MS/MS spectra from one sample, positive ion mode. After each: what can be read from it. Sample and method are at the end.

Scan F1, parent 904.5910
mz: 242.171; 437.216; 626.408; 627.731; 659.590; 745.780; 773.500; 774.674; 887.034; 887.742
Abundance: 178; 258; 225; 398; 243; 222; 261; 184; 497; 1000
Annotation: Tentative composition C47H87NO13P+. Some main peaks are unassigned, so the spectrum may be mixed. RT 1030 s.

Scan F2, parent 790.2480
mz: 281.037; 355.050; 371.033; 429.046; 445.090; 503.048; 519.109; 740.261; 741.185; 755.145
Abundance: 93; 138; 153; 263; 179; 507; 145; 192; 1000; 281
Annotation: Likely siloxane background ion. A better scan would help confirm this. RT 1032 s.

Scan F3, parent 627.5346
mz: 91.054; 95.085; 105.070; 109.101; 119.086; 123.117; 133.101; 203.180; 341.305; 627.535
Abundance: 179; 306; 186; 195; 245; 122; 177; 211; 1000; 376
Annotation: Tentative composition C41H71O4+. RT 1037 s.
Annotated peaks: 91.054 = C7H7+ | 95.085 = C7H11+ | 105.070 = C8H9+ | 109.101 = C8H13+ | 119.086 = C9H11+ | 123.117 = C9H15+ | 133.101 = C10H13+ | 203.180 = C15H23+ | 341.305 = C21H41O3+ | 627.535 = C41H71O4+ precursor

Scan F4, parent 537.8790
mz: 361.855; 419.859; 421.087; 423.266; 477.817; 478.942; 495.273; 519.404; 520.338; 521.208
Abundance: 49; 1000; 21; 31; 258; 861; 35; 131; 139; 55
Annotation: Likely inorganic or metal-containing ion. RT 1040 s.

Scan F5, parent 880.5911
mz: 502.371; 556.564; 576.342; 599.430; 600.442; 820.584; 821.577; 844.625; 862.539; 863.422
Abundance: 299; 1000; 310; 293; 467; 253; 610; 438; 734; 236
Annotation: Tentative composition C45H87NO13P+. A better scan would help confirm this. RT 1040 s.

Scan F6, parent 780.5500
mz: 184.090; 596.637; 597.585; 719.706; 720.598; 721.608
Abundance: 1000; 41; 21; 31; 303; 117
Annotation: A weak lead: PC 36:5, C44H78NO8P, [M+H]+. A better scan would help confirm this. RT 1057 s.

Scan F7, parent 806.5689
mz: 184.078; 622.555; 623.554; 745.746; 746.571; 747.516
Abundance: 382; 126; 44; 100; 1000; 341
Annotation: Tentative composition C46H81NO8P+. RT 1059 s.

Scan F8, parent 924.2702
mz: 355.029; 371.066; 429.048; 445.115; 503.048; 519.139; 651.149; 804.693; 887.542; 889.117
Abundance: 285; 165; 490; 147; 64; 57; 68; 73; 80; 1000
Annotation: Likely siloxane background ion. A better scan would help confirm this. RT 1063 s.

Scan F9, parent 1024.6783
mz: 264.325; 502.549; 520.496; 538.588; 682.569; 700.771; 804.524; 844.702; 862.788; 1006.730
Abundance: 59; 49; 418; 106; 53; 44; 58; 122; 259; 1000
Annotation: Tentative composition C52H98NO18+. A better scan would help confirm this. Some main peaks are unassigned, so the spectrum may be mixed. RT 1069 s.

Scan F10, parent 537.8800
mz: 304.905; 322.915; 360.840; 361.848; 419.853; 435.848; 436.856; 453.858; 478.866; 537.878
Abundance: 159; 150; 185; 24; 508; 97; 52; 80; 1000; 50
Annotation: Likely inorganic or metal-containing ion. RT 1071 s.

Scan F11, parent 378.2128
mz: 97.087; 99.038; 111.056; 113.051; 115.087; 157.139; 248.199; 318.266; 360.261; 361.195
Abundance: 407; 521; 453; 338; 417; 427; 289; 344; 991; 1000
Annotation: Tentative composition C17H32NO8+. A better scan would help confirm this. RT 1072 s.

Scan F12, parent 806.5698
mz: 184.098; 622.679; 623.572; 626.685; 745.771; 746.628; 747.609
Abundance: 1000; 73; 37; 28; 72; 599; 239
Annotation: Ion C46H81NO8P+, likely [M+H]+ of C46H80NO8P; structure open. Likely class: Glycerophospholipids. A better scan would help confirm this. RT 1080 s.
Annotated peaks: 184.098 = C9H14NO3+

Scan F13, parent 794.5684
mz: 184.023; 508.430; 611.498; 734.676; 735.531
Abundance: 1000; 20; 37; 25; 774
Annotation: Tentative composition C45H81NO8P+. A better scan would help confirm this. RT 1082 s.

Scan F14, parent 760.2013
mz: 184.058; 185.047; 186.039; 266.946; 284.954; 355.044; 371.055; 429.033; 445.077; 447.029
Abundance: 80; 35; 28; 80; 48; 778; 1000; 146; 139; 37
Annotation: Likely siloxane background ion. A better scan would help confirm this. RT 1085 s.

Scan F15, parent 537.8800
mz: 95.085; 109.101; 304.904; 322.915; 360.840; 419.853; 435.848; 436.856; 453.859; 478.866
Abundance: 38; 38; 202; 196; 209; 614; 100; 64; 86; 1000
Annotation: Likely inorganic or metal-containing ion. RT 1091 s.

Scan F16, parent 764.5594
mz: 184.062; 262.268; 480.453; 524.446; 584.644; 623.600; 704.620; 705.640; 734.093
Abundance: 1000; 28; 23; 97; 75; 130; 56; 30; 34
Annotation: Tentative composition C44H79NO7P+. Some main peaks are unassigned, so the spectrum may be mixed. RT 1111 s.

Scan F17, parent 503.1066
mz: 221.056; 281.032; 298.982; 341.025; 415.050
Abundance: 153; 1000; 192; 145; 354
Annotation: Likely siloxane background ion. A better scan would help confirm this. RT 1130 s.

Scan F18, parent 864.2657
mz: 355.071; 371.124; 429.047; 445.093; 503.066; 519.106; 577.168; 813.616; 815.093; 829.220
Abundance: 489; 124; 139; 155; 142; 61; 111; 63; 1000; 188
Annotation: Likely siloxane background ion. A better scan would help confirm this. RT 1138 s.

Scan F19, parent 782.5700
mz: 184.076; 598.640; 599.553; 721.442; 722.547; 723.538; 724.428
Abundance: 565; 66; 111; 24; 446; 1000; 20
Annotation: Tentative composition C44H81NO8P+. Likely class: Glycerophospholipids. RT 1143 s.
Annotated peaks: 184.076 = C12H10NO+ | 599.553 = C37H76O3P+ | 722.547 = C42H77NO6P+ (C2H4O2 lost)

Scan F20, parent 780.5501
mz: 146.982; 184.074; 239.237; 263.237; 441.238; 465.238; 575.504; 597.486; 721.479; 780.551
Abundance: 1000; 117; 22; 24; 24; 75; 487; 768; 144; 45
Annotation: Ion C42H80NNaO8P+, likely [M+Na]+ of C42H80NO8P; structure open. Likely class: Glycerophospholipids. RT 1152 s.
Annotated peaks: 146.982 = C2H5NaO4P+ | 465.238 = C23H39NaO6P+ | 575.504 = C37H67O4+ | 721.479 = C39H71NaO8P+ (C3H9N lost) | 780.551 = C42H80NNaO8P+ precursor

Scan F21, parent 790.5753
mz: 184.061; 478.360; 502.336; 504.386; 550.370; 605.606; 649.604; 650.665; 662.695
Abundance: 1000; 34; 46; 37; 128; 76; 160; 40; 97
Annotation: Likely the lipid PC O-38:7 (C46H80NO7P, [M+H]+). A better scan would help confirm this. RT 1156 s.
Annotated peaks: 184.061 = C8H10NO4+

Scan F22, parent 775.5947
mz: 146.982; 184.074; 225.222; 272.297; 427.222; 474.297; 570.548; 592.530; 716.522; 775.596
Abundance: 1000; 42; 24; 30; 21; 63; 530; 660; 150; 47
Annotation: Tentative composition C42H84N2O8P+. A better scan would help confirm this. RT 1168 s.
Annotated peaks: 184.074 = C5H15NO4P+ | 474.297 = C24H45NO6P+ | 570.548 = C35H72NO4+ | 592.530 = C37H70NO4+ | 716.522 = C39H75NO8P+ (C3H9N lost) | 775.596 = C42H84N2O8P+ precursor

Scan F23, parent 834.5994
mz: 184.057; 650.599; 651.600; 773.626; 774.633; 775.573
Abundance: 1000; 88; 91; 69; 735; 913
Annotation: Tentative composition C48H85NO8P+. A better scan would help confirm this. Some main peaks are unassigned, so the spectrum may be mixed. RT 1189 s.

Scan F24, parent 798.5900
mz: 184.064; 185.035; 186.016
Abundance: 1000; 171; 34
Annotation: Tentative composition C45H83NO8P+. What was isolated is the M+2 isotope of that ion. RT 1191 s.

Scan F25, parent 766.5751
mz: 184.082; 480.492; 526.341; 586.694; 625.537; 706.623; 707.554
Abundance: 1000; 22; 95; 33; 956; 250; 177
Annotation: Tentative composition C44H81NO7P+. A better scan would help confirm this. RT 1197 s.

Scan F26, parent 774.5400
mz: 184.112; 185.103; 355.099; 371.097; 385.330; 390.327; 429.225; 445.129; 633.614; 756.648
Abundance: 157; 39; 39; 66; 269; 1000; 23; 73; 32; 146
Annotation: The ion is C45H77NO7P+. Likely class: Glycerophospholipids. A better scan would help confirm this. RT 1198 s.
Annotated peaks: 184.112 = C13H14N+

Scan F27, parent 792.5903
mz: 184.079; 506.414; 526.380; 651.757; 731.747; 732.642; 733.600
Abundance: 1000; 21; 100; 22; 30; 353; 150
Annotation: Tentative composition C46H83NO7P+. A better scan would help confirm this. Some main peaks are unassigned, so the spectrum may be mixed. RT 1199 s.

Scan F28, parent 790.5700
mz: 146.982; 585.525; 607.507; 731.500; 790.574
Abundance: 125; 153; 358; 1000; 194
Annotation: Ion C44H82NNaO7P+, likely [M+Na]+ of C44H82NO7P; structure open. Likely class: Glycerophospholipids. RT 1203 s.
Annotated peaks: 146.982 = C2H5NaO4P+ | 585.525 = C39H69O3+ | 731.500 = C41H73NaO7P+ (C3H9N lost) | 790.574 = C44H82NNaO7P+ precursor

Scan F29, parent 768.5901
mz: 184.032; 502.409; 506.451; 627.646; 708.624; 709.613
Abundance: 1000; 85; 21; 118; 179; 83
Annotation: Tentative composition C44H83NO7P+. Likely class: Glycerophospholipids. RT 1218 s.

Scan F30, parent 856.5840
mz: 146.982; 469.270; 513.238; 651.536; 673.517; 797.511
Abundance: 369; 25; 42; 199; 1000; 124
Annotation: A weak lead: PC 40:6, C48H84NO8P, [M+Na]+. RT 1221 s.
Annotated peaks: 146.982 = C2H5NaO4P+ | 513.238 = C27H39NaO6P+ | 651.536 = C43H71O4+ | 797.511 = C45H75NaO8P+ (C3H9N lost)

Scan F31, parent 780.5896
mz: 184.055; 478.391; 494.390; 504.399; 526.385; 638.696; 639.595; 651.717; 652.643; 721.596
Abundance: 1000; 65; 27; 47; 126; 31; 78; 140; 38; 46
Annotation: Tentative composition C45H83NO7P+. A better scan would help confirm this. Some main peaks are unassigned, so the spectrum may be mixed. RT 1223 s.

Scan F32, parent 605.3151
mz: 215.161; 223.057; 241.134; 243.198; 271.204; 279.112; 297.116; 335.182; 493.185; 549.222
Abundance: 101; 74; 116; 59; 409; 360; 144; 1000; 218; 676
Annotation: The ion is C33H51O6P2+. RT 1225 s.

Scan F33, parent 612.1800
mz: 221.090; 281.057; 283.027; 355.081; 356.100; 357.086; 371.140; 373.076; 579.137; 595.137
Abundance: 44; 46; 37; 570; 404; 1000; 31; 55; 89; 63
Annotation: Likely siloxane background ion. A better scan would help confirm this. RT 1230 s.

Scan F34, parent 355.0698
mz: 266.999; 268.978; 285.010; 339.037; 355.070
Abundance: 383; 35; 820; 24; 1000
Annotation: Likely siloxane background ion. RT 1234 s.

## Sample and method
Species: Homo sapiens
Instrument: LTQ Velos ETD
Method: LC-MS/MS lipidomics positive mode
Clinical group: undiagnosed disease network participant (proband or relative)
Material: blood plasma
Title: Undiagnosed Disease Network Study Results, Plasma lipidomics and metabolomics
